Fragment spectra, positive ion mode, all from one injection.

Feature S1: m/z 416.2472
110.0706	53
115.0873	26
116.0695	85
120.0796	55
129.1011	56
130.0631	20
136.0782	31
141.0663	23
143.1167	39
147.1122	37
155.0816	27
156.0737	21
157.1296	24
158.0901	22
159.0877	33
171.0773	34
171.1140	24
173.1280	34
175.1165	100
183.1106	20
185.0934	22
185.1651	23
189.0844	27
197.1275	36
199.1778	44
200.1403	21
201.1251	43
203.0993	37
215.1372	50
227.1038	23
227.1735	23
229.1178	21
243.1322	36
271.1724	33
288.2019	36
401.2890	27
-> Fragments with one fitting formula: 173.1280 C8H17N2O2+, 147.1122 C6H15N2O2+, 116.0695 C5H10NO2+, 110.0706 C5H8N3+. It comes off at 3.7 min.

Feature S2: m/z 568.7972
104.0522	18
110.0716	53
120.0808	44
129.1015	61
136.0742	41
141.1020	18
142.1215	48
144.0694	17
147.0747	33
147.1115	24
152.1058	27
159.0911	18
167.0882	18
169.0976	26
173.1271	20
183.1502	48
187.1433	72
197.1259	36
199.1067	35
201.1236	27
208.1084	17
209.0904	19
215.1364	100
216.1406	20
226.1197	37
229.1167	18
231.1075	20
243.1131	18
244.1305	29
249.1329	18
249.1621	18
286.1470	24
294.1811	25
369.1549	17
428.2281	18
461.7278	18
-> Fragments with one fitting formula: 159.0911 C10H11N2+, 141.1020 C7H13N2O+. It comes off at 3.7 min.

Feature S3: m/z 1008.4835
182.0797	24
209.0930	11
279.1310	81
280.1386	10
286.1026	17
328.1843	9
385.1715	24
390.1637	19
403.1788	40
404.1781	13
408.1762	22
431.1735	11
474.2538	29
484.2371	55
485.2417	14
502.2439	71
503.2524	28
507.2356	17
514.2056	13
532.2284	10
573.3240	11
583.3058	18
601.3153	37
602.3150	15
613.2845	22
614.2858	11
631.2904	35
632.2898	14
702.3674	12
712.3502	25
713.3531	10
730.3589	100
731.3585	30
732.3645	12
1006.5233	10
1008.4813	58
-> Best ion formula, uncertain: C45H70N9O17+. It comes off at 3.7 min.
Peak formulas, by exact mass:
  m/z 1008.4813 C45H70N9O17+ (precursor)
  m/z 404.1781 C16H22N9O4+
  m/z 390.1637 C19H24N3O6+
  m/z 328.1843 C15H26N3O5+
  m/z 209.0930 C13H11N3+•
  m/z 182.0797 C9H12NO3+

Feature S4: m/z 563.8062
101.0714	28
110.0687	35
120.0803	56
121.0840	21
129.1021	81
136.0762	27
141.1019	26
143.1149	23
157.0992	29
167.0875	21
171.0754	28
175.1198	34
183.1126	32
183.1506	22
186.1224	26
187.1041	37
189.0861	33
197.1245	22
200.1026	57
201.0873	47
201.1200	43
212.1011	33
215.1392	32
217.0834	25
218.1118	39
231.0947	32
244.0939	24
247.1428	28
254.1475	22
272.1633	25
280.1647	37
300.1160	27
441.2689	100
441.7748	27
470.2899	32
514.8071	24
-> Fragments with one fitting formula: 171.0754 C7H11N2O3+, 141.1019 C7H13N2O+. It comes off at 3.7 min.

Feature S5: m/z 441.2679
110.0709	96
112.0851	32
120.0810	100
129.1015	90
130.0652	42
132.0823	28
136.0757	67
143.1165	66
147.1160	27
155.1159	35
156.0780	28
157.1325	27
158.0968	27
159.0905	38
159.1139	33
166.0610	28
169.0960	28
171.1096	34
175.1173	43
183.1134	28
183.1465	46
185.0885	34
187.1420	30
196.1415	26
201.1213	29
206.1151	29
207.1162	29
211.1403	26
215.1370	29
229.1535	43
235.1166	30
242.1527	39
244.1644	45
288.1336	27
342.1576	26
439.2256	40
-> Fragments with one fitting formula: 159.0905 C10H11N2+, 157.1325 C8H17N2O+, 147.1160 C11H15+, 110.0709 C5H8N3+. It comes off at 3.7 min.

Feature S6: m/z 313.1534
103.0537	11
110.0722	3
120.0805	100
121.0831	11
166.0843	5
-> [M+H]+ of C18H20N2O3; probably Phe-Phe, NC(Cc1ccccc1)C(=O)NC(Cc1ccccc1)C(=O)O or a near isomer. Likely class: Carboxylic acids and derivatives. It comes off at 3.7 min.
Candidates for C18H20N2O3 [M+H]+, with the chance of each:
  Phe-Phe, NC(Cc1ccccc1)C(=O)NC(Cc1ccccc1)C(=O)O 85%
  other 15%
Peak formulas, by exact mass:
  m/z 103.0537 C8H7+

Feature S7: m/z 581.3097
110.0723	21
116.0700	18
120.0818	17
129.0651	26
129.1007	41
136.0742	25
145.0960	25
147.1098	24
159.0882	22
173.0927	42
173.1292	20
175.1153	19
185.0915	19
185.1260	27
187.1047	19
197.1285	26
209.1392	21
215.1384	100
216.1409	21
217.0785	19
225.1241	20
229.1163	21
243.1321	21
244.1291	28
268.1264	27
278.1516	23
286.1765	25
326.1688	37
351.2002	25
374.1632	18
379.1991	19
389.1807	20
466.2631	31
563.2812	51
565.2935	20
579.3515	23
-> Fragments with one fitting formula: 145.0960 C6H13N2O2+, 129.0651 C5H9N2O2+, 116.0700 C5H10NO2+. It comes off at 3.7 min.

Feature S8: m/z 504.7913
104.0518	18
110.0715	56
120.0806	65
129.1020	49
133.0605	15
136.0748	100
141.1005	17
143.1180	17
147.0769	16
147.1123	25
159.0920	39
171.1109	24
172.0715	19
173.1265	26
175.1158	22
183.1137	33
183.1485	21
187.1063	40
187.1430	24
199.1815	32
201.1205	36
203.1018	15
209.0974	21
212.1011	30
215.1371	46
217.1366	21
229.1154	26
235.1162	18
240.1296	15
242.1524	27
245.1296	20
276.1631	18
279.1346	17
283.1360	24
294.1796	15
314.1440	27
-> Fragments with one fitting formula: 147.1123 C6H15N2O2+, 136.0748 C8H10NO+. It comes off at 3.7 min.

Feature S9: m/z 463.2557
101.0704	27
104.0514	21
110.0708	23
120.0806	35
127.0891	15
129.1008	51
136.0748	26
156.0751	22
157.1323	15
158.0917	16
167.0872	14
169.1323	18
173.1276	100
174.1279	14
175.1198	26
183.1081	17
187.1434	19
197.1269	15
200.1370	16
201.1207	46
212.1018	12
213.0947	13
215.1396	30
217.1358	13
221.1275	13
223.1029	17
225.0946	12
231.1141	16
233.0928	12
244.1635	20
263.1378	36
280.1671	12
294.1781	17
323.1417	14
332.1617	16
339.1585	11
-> Fragments with one fitting formula: 173.1276 C8H17N2O2+, 158.0917 C6H12N3O2+, 136.0748 C8H10NO+, 110.0708 C5H8N3+, 101.0704 C4H9N2O+. It comes off at 3.7 min.

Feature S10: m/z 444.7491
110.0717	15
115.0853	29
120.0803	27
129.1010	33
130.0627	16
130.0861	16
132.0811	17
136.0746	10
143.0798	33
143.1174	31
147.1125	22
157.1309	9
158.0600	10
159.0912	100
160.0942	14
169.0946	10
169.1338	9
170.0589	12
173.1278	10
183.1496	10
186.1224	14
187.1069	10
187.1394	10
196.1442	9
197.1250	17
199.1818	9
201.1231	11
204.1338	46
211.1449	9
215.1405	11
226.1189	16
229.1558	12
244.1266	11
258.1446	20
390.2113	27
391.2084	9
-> Fragments with one fitting formula: 173.1278 C8H17N2O2+, 159.0912 C10H11N2+, 147.1125 C6H15N2O2+, 143.1174 C7H15N2O+, 130.0861 C6H12NO2+. It comes off at 3.8 min.

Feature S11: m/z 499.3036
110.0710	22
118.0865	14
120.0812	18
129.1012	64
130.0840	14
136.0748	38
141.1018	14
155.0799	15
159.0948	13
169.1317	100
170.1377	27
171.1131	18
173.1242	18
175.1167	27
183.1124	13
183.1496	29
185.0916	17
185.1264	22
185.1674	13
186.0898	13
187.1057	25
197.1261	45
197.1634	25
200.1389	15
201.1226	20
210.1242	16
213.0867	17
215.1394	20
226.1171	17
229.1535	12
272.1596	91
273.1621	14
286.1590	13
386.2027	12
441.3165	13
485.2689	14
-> Fragments with one fitting formula: 141.1018 C7H13N2O+, 136.0748 C8H10NO+, 110.0710 C5H8N3+. It comes off at 3.8 min.

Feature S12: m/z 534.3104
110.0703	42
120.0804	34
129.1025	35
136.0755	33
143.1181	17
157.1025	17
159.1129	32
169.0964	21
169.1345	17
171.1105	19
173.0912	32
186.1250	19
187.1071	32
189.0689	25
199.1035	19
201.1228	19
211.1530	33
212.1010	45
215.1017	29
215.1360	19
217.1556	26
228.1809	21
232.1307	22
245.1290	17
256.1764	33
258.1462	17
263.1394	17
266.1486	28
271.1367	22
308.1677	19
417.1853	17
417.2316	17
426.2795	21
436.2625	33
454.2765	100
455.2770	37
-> Fragments with one fitting formula: 173.0912 C7H13N2O3+, 169.0964 C8H13N2O2+, 136.0755 C8H10NO+, 110.0703 C5H8N3+. It comes off at 3.8 min.

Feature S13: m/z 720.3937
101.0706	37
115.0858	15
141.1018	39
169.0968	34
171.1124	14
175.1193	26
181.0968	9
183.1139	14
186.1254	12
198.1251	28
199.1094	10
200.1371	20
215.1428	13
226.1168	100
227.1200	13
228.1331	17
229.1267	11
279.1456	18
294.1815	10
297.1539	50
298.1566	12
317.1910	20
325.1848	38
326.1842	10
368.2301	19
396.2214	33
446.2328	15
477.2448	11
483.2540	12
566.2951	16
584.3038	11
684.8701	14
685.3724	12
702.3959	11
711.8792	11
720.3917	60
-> Fragments with one fitting formula: 171.1124 C8H15N2O2+, 169.0968 C8H13N2O2+, 141.1018 C7H13N2O+, 115.0858 C5H11N2O+, 101.0706 C4H9N2O+. It comes off at 3.8 min.

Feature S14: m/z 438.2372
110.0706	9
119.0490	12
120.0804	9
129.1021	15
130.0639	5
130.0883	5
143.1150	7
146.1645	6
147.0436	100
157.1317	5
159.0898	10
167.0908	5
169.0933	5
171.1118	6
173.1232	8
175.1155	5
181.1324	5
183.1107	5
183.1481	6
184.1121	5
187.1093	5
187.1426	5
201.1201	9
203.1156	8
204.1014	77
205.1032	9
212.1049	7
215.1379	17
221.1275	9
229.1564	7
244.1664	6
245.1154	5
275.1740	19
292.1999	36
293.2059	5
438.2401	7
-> Tentatively Dicoumaroyl Spermidine, O=C(C=Cc1ccc(O)cc1)NCCCCNCCCNC(=O)C=Cc1ccc(O)cc1 (C25H31N3O4, [M+H]+). It comes off at 3.8 min.
Candidates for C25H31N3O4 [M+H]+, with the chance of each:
  Dicoumaroyl Spermidine, O=C(C=Cc1ccc(O)cc1)NCCCCNCCCNC(=O)C=Cc1ccc(O)cc1 56%
  O=C1CC(c2ccc(O)cc2)NCCCN(C(=O)C=Cc2ccc(O)cc2)CCCCN1 14%
  other 30%
Peak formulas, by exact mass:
  m/z 438.2401 C25H32N3O4+ (precursor)
  m/z 292.1999 C16H26N3O2+ (loss of C9H6O2)
  m/z 275.1740 C16H23N2O2+ (loss of C9H9NO2)
  m/z 245.1154 C15H17O3+ (loss of C10H15N3O)
  m/z 221.1275 C12H17N2O2+
  m/z 215.1379 C10H19N2O3+
  m/z 204.1014 C12H14NO2+
  m/z 187.1426 C9H19N2O2+
  m/z 184.1121 C13H14N+
  m/z 183.1481 C10H19N2O+
  m/z 181.1324 C10H17N2O+
  m/z 171.1118 C8H15N2O2+
  m/z 147.0436 C9H7O2+
  m/z 146.1645 C7H20N3+
  m/z 130.0639 C9H8N+
  m/z 119.0490 C8H7O+
  m/z 110.0706 C5H8N3+

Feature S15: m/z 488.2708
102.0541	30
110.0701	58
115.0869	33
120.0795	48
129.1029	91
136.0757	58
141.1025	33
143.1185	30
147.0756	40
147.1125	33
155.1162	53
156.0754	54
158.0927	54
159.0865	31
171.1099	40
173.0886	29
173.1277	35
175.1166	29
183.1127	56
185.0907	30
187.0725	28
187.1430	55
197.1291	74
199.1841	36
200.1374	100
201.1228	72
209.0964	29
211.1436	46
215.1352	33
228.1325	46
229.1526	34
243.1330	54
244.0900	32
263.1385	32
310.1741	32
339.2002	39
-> Best ion formula, uncertain: C21H38N5O8+. The call may need more than this one scan. It comes off at 3.8 min.
Peak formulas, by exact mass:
  m/z 310.1741 C15H24N3O4+ (loss of C6H14N2O4)
  m/z 263.1385 C14H19N2O3+
  m/z 243.1330 C11H19N2O4+
  m/z 228.1325 C10H18N3O3+
  m/z 211.1436 C11H19N2O2+
  m/z 201.1228 C9H17N2O3+
  m/z 187.1430 C9H19N2O2+
  m/z 187.0725 C10H9N3O+•
  m/z 185.0907 C8H13N2O3+
  m/z 183.1127 C9H15N2O2+
  m/z 173.1277 C8H17N2O2+
  m/z 159.0865 C5H11N4O2+
  m/z 156.0754 C6H10N3O2+
  m/z 147.1125 C6H15N2O2+
  m/z 147.0756 C5H11N2O3+
  m/z 141.1025 C7H13N2O+
  m/z 136.0757 C8H10NO+
  m/z 115.0869 C5H11N2O+
  m/z 110.0701 C5H8N3+
  m/z 102.0541 C4H8NO2+

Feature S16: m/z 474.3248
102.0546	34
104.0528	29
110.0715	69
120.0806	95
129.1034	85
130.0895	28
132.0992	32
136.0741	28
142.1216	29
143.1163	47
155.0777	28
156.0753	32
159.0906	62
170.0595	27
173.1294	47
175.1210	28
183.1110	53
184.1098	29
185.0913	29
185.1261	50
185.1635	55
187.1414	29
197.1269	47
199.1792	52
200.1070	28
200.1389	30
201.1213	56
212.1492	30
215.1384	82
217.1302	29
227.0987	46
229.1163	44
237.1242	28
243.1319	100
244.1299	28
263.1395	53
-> Fragments with one fitting formula: 159.0906 C10H11N2+, 102.0546 C4H8NO2+. It comes off at 3.8 min.

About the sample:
Source: Mus musculus
Instrument: maXis
Preparation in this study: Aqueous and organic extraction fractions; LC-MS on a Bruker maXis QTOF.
Extract: aqueous
Data set: Mouse dataset
Repository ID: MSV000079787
